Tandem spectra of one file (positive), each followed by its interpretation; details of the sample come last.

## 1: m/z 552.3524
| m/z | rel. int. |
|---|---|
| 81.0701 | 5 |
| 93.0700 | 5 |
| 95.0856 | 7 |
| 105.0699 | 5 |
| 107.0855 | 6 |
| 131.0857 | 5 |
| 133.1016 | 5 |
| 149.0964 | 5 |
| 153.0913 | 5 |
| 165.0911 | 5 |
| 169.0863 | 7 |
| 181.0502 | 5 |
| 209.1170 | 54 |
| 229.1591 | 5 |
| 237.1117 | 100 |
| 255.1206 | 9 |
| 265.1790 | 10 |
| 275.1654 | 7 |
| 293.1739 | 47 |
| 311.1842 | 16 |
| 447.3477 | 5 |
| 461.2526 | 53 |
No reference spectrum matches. No formula scored well. Small ions: 169.0863 C9H13O3+, 153.0913 C9H13O2+, 149.0964 C10H13O+, 107.0855 C8H11+, 95.0856 C7H11+. Retention time: 645 s.

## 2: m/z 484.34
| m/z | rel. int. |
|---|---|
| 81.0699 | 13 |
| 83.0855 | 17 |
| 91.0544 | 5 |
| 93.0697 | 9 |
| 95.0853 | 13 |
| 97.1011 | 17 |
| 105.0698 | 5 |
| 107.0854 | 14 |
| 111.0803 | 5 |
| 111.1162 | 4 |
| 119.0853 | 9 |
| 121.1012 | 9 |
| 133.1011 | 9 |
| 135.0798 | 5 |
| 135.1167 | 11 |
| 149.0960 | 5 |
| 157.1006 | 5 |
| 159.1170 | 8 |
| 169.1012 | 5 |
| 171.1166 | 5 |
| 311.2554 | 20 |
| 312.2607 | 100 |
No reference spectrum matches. No formula scored well. Small ions: 159.1170 C12H15+, 135.1167 C10H15+, 121.1012 C9H13+, 119.0853 C9H11+, 107.0854 C8H11+, 105.0698 C8H9+, 97.1011 C7H13+, 95.0853 C7H11+, 93.0697 C7H9+, 83.0855 C6H11+, 81.0699 C6H9+. Retention time: 611 s.

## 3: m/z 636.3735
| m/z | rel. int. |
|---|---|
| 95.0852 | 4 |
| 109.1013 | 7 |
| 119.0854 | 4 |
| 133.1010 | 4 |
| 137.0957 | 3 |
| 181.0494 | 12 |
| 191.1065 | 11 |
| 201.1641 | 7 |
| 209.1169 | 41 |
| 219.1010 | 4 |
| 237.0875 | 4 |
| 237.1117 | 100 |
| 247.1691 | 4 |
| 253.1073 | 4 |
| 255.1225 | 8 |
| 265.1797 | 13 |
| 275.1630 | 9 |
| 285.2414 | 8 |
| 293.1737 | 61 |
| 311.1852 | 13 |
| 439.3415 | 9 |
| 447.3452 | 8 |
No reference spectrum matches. No formula scored well. Small ions: 109.1013 C8H13+. Retention time: 647 s.

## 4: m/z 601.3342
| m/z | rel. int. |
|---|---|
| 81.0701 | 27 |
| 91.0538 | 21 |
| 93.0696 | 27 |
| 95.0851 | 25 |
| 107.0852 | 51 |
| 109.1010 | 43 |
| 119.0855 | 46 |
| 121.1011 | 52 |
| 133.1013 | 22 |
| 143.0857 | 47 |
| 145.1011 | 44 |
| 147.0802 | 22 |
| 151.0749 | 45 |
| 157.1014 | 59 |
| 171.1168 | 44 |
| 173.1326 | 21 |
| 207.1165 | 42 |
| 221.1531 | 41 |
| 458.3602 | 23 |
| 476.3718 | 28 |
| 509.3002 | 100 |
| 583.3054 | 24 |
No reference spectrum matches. No formula scored well. Small ions: 173.1326 C13H17+, 171.1168 C13H15+, 157.1014 C12H13+, 143.0857 C11H11+, 121.1011 C9H13+, 119.0855 C9H11+, 109.1010 C8H13+, 107.0852 C8H11+, 95.0851 C7H11+, 93.0696 C7H9+, 91.0538 C7H7+, 81.0701 C6H9+. Often a marker: 91.0538 (benzyl or tropylium); isomers are possible. Retention time: 619 s.

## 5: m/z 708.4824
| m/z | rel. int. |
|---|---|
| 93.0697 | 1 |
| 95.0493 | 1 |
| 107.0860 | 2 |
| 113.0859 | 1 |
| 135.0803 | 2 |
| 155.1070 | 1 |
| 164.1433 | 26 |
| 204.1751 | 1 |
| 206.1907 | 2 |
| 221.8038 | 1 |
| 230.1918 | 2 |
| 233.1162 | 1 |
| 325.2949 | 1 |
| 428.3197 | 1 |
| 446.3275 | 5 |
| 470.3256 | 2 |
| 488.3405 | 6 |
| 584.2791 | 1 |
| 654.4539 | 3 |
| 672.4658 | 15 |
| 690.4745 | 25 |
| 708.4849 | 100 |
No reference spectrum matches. No formula scored well. Small ions: 164.1433 C11H18N+, 155.1070 C9H15O2+, 135.0803 C9H11O+, 107.0860 C8H11+, 95.0493 C6H7O+. Retention time: 540 s.

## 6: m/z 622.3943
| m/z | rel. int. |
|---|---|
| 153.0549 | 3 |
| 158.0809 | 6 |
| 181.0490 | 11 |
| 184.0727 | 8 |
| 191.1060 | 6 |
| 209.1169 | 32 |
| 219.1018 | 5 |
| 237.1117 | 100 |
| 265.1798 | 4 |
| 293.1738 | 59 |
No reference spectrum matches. No formula scored well. Small ions: 158.0809 C7H12NO3+. Retention time: 633 s.

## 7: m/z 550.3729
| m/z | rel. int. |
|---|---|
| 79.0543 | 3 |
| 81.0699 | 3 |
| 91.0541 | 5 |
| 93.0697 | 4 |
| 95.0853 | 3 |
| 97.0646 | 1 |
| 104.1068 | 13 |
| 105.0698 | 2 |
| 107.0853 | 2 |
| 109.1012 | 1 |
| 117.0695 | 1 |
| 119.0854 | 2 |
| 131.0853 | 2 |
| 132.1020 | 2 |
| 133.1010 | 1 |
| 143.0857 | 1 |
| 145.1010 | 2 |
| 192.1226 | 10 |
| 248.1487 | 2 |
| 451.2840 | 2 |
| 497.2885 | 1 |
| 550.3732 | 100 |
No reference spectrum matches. No formula scored well. Small ions: 143.0857 C11H11+, 132.1020 C6H14NO2+, 131.0853 C10H11+, 119.0854 C9H11+, 117.0695 C9H9+, 109.1012 C8H13+, 107.0853 C8H11+, 105.0698 C8H9+, 104.1068 C5H14NO+, 97.0646 C6H9O+, 95.0853 C7H11+, 93.0697 C7H9+, 91.0541 C7H7+, 81.0699 C6H9+, 79.0543 C6H7+. Often a marker: 104.1068 (choline), 91.0541 (benzyl or tropylium); isomers are possible. Retention time: 614 s.

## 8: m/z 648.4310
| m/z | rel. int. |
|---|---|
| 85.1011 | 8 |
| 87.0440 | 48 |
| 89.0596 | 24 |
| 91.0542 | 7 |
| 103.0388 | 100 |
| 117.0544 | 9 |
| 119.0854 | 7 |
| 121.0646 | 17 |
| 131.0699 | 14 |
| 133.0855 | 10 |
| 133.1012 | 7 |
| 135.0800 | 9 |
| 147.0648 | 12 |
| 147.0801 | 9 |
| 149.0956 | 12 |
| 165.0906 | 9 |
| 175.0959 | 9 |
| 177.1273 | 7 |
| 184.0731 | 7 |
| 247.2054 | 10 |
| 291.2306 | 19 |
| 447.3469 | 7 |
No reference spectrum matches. No formula scored well. Small ions: 149.0956 C10H13O+, 135.0800 C9H11O+, 131.0699 C6H11O3+, 121.0646 C8H9O+, 119.0854 C9H11+, 117.0544 C5H9O3+, 103.0388 C4H7O3+, 91.0542 C7H7+, 89.0596 C4H9O2+, 87.0440 C4H7O2+, 85.1011 C6H13+. Often a marker: 89.0596 (polyethylene glycol unit); isomers are possible. Retention time: 637 s.

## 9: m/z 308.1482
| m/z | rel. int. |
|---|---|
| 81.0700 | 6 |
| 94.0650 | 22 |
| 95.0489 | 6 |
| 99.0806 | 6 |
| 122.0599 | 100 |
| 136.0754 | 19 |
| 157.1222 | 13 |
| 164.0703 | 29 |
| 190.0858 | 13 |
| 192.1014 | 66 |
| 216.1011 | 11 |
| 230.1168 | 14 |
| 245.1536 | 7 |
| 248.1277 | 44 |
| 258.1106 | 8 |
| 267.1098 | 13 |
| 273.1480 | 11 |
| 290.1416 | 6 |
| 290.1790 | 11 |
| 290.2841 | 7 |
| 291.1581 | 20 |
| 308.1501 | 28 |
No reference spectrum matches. No formula scored well. Small ions: 157.1222 C9H17O2+, 136.0754 C8H10NO+, 122.0599 C7H8NO+, 99.0806 C6H11O+, 95.0489 C6H7O+, 94.0650 C6H8N+, 81.0700 C6H9+. Often a marker: 136.0754 (tyrosine immonium); isomers are possible. Retention time: 440 s.

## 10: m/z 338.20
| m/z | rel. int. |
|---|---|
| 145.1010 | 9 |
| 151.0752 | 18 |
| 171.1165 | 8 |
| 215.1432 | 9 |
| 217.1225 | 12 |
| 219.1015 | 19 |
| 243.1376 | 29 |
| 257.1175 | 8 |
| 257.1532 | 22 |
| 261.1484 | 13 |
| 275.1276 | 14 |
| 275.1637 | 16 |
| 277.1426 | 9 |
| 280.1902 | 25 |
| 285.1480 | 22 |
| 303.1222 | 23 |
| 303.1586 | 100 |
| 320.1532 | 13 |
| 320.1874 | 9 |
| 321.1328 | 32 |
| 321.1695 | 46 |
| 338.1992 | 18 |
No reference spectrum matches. No formula scored well. Small ions: 171.1165 C13H15+. Retention time: 363 s.

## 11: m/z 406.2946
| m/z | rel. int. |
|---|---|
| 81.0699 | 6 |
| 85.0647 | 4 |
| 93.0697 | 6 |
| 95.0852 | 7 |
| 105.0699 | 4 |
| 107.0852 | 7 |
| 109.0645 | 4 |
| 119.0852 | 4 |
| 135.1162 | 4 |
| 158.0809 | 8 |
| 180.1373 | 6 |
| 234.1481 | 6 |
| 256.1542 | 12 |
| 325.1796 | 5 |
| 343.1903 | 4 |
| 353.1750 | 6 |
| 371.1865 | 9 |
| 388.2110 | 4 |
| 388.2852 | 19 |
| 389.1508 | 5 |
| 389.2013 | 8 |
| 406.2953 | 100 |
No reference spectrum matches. No formula scored well. Small ions: 158.0809 C7H12NO3+, 135.1162 C10H15+, 119.0852 C9H11+, 109.0645 C7H9O+, 107.0852 C8H11+, 105.0699 C8H9+, 95.0852 C7H11+, 93.0697 C7H9+, 85.0647 C5H9O+, 81.0699 C6H9+. Retention time: 431 s.

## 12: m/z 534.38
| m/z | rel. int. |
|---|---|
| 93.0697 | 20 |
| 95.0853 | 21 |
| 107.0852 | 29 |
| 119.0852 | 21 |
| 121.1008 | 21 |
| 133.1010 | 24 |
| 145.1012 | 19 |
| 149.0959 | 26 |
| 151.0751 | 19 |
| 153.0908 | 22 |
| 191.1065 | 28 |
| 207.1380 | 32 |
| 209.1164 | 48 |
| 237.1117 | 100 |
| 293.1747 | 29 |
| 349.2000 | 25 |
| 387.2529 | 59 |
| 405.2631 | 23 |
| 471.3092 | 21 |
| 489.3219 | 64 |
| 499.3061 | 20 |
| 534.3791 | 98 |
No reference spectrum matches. No formula scored well. Small ions: 149.0959 C10H13O+, 121.1008 C9H13+, 119.0852 C9H11+, 107.0852 C8H11+, 95.0853 C7H11+, 93.0697 C7H9+. Retention time: 650 s.

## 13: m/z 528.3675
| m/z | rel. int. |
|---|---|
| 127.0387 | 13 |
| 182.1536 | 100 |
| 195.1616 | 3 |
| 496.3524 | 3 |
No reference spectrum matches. No formula scored well. Small ions: 127.0387 C6H7O3+. Retention time: 449 s.

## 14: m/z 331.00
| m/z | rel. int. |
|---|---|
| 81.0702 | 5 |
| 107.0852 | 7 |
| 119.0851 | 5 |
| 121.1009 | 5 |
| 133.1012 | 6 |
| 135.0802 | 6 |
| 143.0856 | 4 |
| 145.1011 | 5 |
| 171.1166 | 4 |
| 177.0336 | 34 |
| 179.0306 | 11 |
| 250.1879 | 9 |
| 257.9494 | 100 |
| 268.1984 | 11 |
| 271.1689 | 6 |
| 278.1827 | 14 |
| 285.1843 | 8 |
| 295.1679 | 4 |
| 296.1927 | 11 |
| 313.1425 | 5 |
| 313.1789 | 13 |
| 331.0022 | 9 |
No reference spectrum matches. No formula scored well. Small ions: 107.0852 C8H11+. Retention time: 523 s.

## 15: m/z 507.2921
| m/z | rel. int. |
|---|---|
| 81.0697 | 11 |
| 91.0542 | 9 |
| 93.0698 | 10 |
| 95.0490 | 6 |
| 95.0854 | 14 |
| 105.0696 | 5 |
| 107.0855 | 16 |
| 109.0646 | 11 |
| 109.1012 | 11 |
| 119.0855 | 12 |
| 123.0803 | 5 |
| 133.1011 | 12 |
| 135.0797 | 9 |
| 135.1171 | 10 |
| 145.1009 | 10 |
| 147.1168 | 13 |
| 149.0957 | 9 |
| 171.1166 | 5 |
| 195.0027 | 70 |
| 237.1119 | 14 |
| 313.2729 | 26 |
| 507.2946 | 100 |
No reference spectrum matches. No formula scored well. Small ions: 171.1166 C13H15+, 149.0957 C10H13O+, 147.1168 C11H15+, 135.1171 C10H15+, 123.0803 C8H11O+, 119.0855 C9H11+, 109.1012 C8H13+, 109.0646 C7H9O+, 107.0855 C8H11+, 105.0696 C8H9+, 95.0854 C7H11+, 95.0490 C6H7O+, 93.0698 C7H9+, 91.0542 C7H7+, 81.0697 C6H9+. Retention time: 623 s.

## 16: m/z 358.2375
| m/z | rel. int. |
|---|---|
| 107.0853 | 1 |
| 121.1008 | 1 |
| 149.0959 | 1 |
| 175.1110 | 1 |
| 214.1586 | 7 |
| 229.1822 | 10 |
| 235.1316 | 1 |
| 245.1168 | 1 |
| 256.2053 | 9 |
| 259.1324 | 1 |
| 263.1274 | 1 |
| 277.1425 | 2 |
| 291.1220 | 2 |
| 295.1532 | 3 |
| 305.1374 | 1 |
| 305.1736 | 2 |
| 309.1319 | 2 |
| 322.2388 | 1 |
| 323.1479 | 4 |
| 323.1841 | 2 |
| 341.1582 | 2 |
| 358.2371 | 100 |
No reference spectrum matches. No formula scored well. Small ions: 149.0959 C10H13O+, 121.1008 C9H13+, 107.0853 C8H11+. Retention time: 402 s.

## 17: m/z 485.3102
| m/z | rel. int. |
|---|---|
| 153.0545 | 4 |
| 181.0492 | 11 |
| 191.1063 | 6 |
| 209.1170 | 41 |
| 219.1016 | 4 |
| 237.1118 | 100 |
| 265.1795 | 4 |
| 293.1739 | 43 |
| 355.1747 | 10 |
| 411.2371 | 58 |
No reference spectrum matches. No formula scored well. Retention time: 610 s.

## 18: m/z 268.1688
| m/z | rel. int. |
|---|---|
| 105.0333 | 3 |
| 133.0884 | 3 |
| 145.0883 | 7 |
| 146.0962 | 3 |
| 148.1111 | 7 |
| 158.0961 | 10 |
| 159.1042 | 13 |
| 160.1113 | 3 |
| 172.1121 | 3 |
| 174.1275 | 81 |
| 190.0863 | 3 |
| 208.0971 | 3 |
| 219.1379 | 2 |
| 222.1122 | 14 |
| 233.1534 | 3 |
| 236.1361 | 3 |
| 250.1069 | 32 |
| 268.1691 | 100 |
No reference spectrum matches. No formula scored well. Small ions: 174.1275 C12H16N+, 158.0961 C11H12N+. Retention time: 529 s.

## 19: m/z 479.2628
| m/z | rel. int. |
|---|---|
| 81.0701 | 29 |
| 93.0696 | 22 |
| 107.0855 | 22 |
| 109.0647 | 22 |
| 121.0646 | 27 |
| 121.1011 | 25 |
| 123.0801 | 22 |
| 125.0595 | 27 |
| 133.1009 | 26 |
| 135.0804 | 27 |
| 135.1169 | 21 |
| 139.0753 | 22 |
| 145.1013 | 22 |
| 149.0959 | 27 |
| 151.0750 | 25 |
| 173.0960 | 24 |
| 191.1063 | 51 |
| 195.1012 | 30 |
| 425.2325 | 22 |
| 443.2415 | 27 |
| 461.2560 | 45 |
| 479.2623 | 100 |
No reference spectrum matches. No formula scored well. Small ions: 149.0959 C10H13O+, 139.0753 C8H11O2+, 135.1169 C10H15+, 135.0804 C9H11O+, 125.0595 C7H9O2+, 123.0801 C8H11O+, 121.1011 C9H13+, 121.0646 C8H9O+, 109.0647 C7H9O+, 107.0855 C8H11+, 93.0696 C7H9+, 81.0701 C6H9+. Retention time: 539 s.

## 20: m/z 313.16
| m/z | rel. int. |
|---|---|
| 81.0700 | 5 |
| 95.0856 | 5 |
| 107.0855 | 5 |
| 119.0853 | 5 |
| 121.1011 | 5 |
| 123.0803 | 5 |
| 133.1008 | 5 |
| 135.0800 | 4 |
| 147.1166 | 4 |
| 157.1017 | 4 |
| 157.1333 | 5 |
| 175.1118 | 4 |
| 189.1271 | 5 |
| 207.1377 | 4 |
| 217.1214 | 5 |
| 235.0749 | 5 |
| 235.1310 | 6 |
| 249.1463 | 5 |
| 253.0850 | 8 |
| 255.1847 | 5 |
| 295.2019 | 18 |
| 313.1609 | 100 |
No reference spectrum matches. No formula scored well. Small ions: 147.1166 C11H15+, 135.0800 C9H11O+, 123.0803 C8H11O+, 121.1011 C9H13+, 119.0853 C9H11+, 107.0855 C8H11+, 95.0856 C7H11+, 81.0700 C6H9+. Retention time: 449 s.

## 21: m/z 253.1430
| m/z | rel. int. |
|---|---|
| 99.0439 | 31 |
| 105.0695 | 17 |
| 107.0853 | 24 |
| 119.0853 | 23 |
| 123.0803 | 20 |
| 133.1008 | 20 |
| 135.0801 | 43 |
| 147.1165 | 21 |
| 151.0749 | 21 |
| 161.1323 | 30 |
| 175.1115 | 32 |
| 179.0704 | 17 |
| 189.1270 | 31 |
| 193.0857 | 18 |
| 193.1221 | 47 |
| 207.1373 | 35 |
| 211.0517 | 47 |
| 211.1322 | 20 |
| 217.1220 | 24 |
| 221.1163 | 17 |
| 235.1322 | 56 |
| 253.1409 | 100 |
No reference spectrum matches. No formula scored well. Small ions: 161.1323 C12H17+, 147.1165 C11H15+, 135.0801 C9H11O+, 123.0803 C8H11O+, 119.0853 C9H11+, 107.0853 C8H11+, 105.0695 C8H9+, 99.0439 C5H7O2+. Retention time: 477 s.
